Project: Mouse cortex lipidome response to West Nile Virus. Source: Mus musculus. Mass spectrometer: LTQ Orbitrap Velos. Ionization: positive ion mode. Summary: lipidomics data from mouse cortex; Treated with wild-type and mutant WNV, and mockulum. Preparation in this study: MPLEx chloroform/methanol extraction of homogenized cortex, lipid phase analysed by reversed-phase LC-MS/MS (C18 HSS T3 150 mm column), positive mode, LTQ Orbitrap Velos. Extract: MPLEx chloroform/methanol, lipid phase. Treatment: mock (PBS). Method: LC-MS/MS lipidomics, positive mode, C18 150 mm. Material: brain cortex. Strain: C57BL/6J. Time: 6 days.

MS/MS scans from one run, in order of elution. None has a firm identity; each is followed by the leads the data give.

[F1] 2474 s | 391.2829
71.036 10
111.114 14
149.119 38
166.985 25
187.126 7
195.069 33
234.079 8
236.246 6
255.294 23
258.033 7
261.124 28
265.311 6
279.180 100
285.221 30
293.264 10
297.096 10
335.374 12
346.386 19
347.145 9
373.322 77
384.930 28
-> Tentative composition C24H39O4+. A better scan would help confirm this.

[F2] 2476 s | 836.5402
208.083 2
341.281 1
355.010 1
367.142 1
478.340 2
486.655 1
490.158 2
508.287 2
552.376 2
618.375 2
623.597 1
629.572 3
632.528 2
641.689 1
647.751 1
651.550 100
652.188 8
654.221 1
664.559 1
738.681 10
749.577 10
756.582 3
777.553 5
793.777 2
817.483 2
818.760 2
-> Tentatively the lipid PS 40:6 (C46H78NO10P, [M+H]+). A better scan would help confirm this.

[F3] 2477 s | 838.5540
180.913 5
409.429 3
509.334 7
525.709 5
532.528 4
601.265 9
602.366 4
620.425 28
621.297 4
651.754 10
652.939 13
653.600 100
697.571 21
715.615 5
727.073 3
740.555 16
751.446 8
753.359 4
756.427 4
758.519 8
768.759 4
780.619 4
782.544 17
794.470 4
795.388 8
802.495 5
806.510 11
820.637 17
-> Tentatively the lipid PS 40:5 (C46H80NO10P, [M+H]+). A better scan would help confirm this.
Peaks: 806.510 C45H75O10P+• | 782.544 C44H79O9P+• | 740.555 C42H79NO7P+ (C4H2O3 lost) | 620.425 C32H63NO8P+

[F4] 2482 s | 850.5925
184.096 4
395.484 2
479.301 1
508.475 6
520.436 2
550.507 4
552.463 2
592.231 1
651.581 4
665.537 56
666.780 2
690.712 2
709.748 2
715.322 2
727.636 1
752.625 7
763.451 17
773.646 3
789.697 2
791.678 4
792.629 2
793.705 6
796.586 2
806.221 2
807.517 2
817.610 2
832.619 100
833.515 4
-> Tentative composition C48H85NO9P+. A better scan would help confirm this. Much of the strong signal is not assigned to this ion.

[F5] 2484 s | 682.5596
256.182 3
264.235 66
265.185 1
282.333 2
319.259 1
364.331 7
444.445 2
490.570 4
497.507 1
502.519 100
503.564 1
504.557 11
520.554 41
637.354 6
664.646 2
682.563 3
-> Reads as inorganic or metal-containing ion.

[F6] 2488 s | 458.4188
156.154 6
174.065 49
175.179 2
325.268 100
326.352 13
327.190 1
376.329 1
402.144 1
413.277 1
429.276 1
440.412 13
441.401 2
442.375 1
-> Ion formula C27H56NO4+; adduct and structure open. A better scan would help confirm this. Much of the strong signal is not assigned to this ion.

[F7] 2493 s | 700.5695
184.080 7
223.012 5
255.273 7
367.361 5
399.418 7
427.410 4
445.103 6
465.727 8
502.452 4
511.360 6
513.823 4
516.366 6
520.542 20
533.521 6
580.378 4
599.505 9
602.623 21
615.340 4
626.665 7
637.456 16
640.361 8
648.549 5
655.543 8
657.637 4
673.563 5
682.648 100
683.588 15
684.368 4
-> Tentative composition C40H78NO8+. Much of the strong signal is not assigned to this ion.

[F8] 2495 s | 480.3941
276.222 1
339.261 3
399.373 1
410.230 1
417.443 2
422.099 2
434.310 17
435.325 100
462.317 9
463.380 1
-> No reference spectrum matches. Ranked ion formulas (unconfirmed): C31H50N3O+ (score 0.08, explains 43%).

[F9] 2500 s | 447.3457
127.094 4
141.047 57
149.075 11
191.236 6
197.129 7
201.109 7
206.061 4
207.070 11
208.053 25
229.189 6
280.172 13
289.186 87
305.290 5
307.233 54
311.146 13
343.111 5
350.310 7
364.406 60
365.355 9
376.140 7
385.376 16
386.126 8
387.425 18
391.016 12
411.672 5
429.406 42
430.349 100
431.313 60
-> Tentative composition C28H47O4+. A better scan would help confirm this. Much of the strong signal is not assigned to this ion.

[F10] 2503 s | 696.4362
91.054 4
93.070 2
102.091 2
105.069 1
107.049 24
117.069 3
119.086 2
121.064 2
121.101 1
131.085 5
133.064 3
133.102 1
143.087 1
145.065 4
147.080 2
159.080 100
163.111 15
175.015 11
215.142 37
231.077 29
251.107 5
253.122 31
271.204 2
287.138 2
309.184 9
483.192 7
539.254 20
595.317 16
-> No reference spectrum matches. Ranked ion formulas (unconfirmed): C41H63NO6P+ (score 0.20, explains 98%). Small ions: 163.111 C11H15O+, 131.085 C10H11+, 107.049 C7H7O+.

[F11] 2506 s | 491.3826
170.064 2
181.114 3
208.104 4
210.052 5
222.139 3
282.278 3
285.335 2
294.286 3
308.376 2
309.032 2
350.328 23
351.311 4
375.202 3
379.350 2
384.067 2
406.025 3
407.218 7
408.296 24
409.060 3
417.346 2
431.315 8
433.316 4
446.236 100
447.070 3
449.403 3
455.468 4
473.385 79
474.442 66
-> Tentative composition C29H51N2O4+. A better scan would help confirm this. Much of the strong signal is not assigned to this ion.

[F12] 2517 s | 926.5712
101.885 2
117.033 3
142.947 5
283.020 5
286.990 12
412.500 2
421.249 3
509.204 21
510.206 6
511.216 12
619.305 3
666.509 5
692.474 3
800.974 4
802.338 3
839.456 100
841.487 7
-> Ion formula C49H85NO13P+; adduct and structure open. Another ion of the same compound would help confirm this.

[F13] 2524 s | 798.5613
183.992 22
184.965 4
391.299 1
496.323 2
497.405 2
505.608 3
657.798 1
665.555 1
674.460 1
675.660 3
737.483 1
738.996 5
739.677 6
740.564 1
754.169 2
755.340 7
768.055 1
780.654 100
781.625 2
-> Tentative composition C44H81NO9P+. A better scan would help confirm this. Much of the strong signal is not assigned to this ion.

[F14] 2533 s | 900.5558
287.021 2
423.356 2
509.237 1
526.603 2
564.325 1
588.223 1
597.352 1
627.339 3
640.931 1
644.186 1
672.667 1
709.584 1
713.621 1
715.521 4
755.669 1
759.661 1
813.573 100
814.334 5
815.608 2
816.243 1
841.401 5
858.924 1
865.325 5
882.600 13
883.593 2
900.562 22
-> Tentative composition C47H83NO13P+. Another ion of the same compound would help confirm this.

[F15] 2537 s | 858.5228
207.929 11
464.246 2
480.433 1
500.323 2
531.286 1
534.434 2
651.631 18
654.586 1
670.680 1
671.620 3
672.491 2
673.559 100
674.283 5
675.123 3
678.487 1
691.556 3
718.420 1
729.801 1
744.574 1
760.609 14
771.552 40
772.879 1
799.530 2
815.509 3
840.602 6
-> Ion formula C46H78NNaO10P+; adduct and structure open. A better scan would help confirm this.

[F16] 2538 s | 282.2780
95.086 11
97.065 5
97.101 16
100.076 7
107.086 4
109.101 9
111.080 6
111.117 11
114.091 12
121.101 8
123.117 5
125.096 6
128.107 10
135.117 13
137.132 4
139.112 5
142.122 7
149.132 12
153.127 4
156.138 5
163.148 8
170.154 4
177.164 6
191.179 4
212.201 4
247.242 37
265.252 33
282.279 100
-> Tentatively the lipid FA 18:1 amide (C18H35NO, [M+H]+).
Peaks: 282.279 C18H36NO+ precursor | 265.252 C18H33O+ (NH3 lost) | 247.242 C18H31+ (H2O + NH3 lost) | 212.201 C13H26NO+ (C5H10 lost) | 170.154 C10H20NO+ | 156.138 C9H18NO+ | 153.127 C10H17O+ | 149.132 C11H17+ | 142.122 C8H16NO+ | 139.112 C9H15O+ | 137.132 C10H17+ | 135.117 C10H15+ | 128.107 C7H14NO+ | 125.096 C8H13O+ | 123.117 C9H15+ | 121.101 C9H13+ | 114.091 C6H12NO+ | 111.117 C8H15+ | 111.080 C7H11O+ | 109.101 C8H13+ | 107.086 C8H11+ | 100.076 C5H10NO+ | 97.101 C7H13+ | 97.065 C6H9O+ | 95.086 C7H11+

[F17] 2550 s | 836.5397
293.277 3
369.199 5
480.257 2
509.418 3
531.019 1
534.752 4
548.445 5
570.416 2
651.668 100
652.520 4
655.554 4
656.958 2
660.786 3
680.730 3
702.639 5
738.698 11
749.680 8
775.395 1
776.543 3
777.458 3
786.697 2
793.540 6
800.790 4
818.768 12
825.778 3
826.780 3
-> Ion formula C46H79NO10P+; adduct and structure open. A better scan would help confirm this. Much of the strong signal is not assigned to this ion.

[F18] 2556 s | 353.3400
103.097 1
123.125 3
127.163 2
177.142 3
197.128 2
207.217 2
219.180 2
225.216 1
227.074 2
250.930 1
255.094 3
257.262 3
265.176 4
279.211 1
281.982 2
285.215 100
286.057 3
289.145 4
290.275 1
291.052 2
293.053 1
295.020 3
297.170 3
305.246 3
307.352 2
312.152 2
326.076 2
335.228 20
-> Ion formula C23H45O2+; adduct and structure open. A better scan would help confirm this. Much of the strong signal is not assigned to this ion.

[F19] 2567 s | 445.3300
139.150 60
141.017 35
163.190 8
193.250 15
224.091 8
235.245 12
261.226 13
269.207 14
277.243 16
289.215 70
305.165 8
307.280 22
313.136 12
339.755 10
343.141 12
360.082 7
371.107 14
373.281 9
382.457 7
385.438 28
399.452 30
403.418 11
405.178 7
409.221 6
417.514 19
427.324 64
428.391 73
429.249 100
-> Tentative composition C28H45O4+. A better scan would help confirm this.
